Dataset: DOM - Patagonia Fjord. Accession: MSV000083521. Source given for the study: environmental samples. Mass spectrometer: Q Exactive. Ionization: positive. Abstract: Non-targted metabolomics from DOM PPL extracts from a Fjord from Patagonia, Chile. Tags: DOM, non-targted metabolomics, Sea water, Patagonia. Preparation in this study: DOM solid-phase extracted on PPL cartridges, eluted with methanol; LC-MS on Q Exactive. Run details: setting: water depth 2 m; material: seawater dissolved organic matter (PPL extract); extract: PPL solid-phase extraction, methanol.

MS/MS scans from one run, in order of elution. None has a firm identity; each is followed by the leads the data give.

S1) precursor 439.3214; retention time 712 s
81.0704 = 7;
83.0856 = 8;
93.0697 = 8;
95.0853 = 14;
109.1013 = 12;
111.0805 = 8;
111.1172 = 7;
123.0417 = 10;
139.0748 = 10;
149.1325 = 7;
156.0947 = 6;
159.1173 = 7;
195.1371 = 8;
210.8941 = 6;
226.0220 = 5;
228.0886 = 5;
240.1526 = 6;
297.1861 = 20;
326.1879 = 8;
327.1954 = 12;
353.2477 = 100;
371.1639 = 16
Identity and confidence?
Candidate ion formulas, none certain: C29H43O3+, score 0.61. Under C29H43O3+: peaks explained: 353.2477 C24H33O2+, 327.1954 C21H27O3+, 195.1371 C12H19O2+, 159.1173 C12H15+, 149.1325 C11H17+, 139.0748 C8H11O2+, 111.1172 C8H15+, 111.0805 C7H11O+, 109.1013 C8H13+, 95.0853 C7H11+, 93.0697 C7H9+, 83.0856 C6H11+, 81.0704 C6H9+.

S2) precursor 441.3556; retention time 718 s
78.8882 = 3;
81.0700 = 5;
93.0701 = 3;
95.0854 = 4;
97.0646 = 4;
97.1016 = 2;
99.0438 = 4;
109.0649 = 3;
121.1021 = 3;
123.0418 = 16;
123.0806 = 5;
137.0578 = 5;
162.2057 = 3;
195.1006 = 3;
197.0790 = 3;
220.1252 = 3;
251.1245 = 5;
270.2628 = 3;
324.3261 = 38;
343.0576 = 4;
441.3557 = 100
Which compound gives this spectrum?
Likely formula C24H50O5 ([M+Na]+, ion C24H50NaO5+). Likely class: Organooxygen compounds. This ion alone may not settle the call.
Peak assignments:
  81.0700 C6H9+
  93.0701 C7H9+
  95.0854 C7H11+
  97.0646 C6H9O+
  97.1016 C7H13+
  99.0438 C5H7O2+
  109.0649 C7H9O+
  441.3557 C24H50NaO5+ (precursor)

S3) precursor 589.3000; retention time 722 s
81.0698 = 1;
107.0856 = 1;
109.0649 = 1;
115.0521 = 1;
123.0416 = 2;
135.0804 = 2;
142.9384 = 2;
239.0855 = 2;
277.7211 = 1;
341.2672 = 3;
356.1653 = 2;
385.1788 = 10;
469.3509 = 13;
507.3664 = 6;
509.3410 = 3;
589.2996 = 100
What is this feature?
Low-mass fragments fit 109.0649 C7H9O+, 107.0856 C8H11+, 81.0698 C6H9+.

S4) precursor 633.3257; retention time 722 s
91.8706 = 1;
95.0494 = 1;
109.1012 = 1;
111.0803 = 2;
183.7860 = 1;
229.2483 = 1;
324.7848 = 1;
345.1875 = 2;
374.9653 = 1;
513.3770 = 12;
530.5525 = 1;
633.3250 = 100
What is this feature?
Low-mass fragments fit 111.0803 C7H11O+, 109.1012 C8H13+, 95.0494 C6H7O+.

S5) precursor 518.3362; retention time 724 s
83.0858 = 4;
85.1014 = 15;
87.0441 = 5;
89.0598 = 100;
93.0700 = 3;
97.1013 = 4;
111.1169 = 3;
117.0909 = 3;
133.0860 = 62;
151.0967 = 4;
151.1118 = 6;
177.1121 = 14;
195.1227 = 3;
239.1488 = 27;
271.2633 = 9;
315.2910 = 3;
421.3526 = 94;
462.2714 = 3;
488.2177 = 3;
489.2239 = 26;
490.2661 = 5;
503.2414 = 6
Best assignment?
[M+NH4]+ of C23H48O9S; a weak lead is CCCCCCCCCCCCCOCCOCCOCCOCCOCCOS(=O)(=O)O or something close to it. Likely class: Organic sulfuric acids and derivatives.
Chance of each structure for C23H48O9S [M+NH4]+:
  70% CCCCCCCCCCCCCOCCOCCOCCOCCOCCOS(=O)(=O)O
  30% other
Peak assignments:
  85.1014 C6H13+
  87.0441 C4H7O2+
  89.0598 C4H9O2+
  97.1013 C7H13+
  151.0967 C6H15O4+
  151.1118 C10H15O+
  177.1121 C8H17O4+
  239.1488 C10H23O6+
  271.2633 C17H35O2+
  421.3526 C23H49O6+

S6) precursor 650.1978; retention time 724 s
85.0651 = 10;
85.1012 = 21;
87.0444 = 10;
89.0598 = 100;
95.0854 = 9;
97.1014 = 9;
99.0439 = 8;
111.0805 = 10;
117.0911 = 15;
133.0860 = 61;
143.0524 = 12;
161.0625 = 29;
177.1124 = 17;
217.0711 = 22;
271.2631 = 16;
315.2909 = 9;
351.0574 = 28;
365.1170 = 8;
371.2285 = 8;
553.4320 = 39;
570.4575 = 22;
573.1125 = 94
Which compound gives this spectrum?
Low-mass fragments fit 117.0911 C6H13O2+, 111.0805 C7H11O+, 99.0439 C5H7O2+, 97.1014 C7H13+, 95.0854 C7H11+, 89.0598 C4H9O2+, 87.0444 C4H7O2+, 85.1012 C6H13+, 85.0651 C5H9O+.

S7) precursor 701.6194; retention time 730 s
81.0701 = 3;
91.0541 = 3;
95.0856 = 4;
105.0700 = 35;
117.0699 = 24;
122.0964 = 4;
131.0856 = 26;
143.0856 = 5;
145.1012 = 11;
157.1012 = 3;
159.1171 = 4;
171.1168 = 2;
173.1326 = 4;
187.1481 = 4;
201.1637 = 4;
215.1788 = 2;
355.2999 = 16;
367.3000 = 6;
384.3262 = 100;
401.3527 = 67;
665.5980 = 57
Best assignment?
[M+H]+ of C44H80N2O4; a weak lead is CCCCCCC(O)CCCCCCCCCCC(=O)NCc1cccc(CNC(=O)CCCCCCCCCCC(O)CCCCCC)c1 or something close to it. Likely class: Fatty Acyls.
Chance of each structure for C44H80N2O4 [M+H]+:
  53% CCCCCCC(O)CCCCCCCCCCC(=O)NCc1cccc(CNC(=O)CCCCCCCCCCC(O)CCCCCC)c1
  47% other
Peak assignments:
  105.0700 C8H9+
  117.0699 C9H9+
  131.0856 C10H11+
  143.0856 C11H11+
  145.1012 C11H13+
  159.1171 C12H15+
  187.1481 C14H19+
  355.2999 C25H39O+
  367.3000 C26H39O+
  384.3262 C26H42NO+
  401.3527 C26H45N2O+
  665.5980 C44H77N2O2+

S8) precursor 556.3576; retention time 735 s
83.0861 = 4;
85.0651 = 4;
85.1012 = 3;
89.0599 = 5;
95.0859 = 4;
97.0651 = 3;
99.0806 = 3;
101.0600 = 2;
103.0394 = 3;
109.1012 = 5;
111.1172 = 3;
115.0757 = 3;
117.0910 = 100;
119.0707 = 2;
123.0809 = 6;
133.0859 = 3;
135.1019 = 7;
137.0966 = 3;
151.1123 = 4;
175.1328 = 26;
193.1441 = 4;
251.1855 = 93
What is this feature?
Low-mass fragments fit 135.1019 C6H15O3+, 117.0910 C6H13O2+, 109.1012 C8H13+.

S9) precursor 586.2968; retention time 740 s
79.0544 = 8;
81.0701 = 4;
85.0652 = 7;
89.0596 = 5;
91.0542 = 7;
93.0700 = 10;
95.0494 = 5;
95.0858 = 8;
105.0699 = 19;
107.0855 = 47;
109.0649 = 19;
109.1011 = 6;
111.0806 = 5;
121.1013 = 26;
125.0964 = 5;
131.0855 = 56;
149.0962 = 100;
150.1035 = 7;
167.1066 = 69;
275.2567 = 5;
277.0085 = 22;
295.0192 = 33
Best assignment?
Candidate ion formulas, none certain: C27H44N3O11+, score 0.19. Low-mass fragments fit 131.0855 C10H11+, 109.1011 C8H13+, 109.0649 C7H9O+, 107.0855 C8H11+, 105.0699 C8H9+, 95.0858 C7H11+, 93.0700 C7H9+, 91.0542 C7H7+, 89.0596 C4H9O2+, 85.0652 C5H9O+, 79.0544 C6H7+.

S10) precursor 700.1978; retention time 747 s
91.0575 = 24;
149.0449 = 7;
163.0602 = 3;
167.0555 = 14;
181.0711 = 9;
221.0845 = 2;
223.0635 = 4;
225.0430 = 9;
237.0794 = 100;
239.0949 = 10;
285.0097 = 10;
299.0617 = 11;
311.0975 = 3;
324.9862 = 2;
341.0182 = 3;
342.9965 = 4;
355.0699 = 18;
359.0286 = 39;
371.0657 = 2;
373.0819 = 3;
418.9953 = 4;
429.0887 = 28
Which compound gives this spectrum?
Reads as siloxane background ion.

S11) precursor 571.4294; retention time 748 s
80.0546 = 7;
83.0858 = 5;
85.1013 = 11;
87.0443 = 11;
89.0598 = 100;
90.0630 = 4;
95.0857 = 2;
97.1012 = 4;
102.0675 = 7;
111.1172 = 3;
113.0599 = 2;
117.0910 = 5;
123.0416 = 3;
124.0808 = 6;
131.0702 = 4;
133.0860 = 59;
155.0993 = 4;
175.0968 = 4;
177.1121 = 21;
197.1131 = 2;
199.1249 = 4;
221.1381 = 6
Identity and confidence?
Low-mass fragments fit 89.0598 C4H9O2+, 87.0443 C4H7O2+, 85.1013 C6H13+.

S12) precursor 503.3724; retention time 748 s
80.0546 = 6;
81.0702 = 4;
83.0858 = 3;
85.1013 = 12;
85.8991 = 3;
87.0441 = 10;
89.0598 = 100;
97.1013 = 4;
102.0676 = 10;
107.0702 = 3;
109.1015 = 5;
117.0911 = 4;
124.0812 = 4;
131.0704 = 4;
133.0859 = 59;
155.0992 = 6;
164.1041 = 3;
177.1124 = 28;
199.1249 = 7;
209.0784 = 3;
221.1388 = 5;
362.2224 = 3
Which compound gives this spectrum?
Low-mass fragments fit 89.0598 C4H9O2+, 87.0441 C4H7O2+, 85.1013 C6H13+.

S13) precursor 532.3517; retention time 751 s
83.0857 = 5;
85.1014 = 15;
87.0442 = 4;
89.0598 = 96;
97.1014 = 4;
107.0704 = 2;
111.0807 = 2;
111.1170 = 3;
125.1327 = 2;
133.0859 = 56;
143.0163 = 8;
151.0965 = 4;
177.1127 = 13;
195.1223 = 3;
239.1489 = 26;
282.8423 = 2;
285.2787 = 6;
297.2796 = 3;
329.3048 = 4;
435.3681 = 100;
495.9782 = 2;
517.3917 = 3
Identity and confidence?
[M+NH4]+ of C24H50O9S; a weak lead is CCCCCCCCCCCCCCOCCOCCOCCOCCOCCOS(=O)(=O)O or something close to it. Likely class: Organic sulfuric acids and derivatives.
Chance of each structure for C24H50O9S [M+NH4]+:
  58% CCCCCCCCCCCCCCOCCOCCOCCOCCOCCOS(=O)(=O)O
  42% other
Peak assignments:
  83.0857 C6H11+
  85.1014 C6H13+
  87.0442 C4H7O2+
  89.0598 C4H9O2+
  143.0163 C6H7O2S+
  151.0965 C6H15O4+
  177.1127 C8H17O4+
  239.1489 C10H23O6+
  285.2787 C18H37O2+
  435.3681 C24H51O6+

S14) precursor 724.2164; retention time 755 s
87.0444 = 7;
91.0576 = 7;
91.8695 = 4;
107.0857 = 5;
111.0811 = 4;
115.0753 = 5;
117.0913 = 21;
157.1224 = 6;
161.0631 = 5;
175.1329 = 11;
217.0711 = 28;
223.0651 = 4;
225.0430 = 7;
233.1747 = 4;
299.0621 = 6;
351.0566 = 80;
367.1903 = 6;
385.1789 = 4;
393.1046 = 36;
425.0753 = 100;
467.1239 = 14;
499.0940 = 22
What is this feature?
Low-mass fragments fit 157.1224 C9H17O2+, 117.0913 C6H13O2+, 87.0444 C4H7O2+.

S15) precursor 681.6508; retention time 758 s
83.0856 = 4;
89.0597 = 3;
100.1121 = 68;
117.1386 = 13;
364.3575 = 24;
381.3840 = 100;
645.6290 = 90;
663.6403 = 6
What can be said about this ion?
[M+H]+ of C42H84N2O4; a weak lead is CCCCCCC(O)CCCCCCCCCCC(=O)NCCCCCCNC(=O)CCCCCCCCCCC(O)CCCCCC or something close to it. Likely class: Fatty Acyls.
Chance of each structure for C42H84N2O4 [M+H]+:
  59% CCCCCCC(O)CCCCCCCCCCC(=O)NCCCCCCNC(=O)CCCCCCCCCCC(O)CCCCCC
  41% other
Peak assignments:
  100.1121 C6H14N+
  117.1386 C6H17N2+
  364.3575 C24H46NO+
  381.3840 C24H49N2O+
  645.6290 C42H81N2O2+
  663.6403 C42H83N2O3+
